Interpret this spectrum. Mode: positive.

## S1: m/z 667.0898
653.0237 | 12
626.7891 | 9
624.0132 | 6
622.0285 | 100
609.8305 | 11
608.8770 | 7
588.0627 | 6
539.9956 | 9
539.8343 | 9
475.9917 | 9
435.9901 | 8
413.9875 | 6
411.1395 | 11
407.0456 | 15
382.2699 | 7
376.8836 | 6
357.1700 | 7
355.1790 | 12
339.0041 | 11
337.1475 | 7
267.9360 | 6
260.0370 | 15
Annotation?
Losses from the precursor: C2H7N to 622.0285. Observed at 3.3 min.

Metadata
Species: Homo sapiens
Acquired on: maXis
Preparation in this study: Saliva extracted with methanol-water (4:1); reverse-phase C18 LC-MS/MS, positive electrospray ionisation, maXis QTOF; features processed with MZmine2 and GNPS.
Run details: method: C18 reverse phase, ESI positive, maXis; extract: methanol-water (4:1); clinical group: healthy, caries free; dentition stage: Mixed; material: saliva
Project: Children Saliva
Accession: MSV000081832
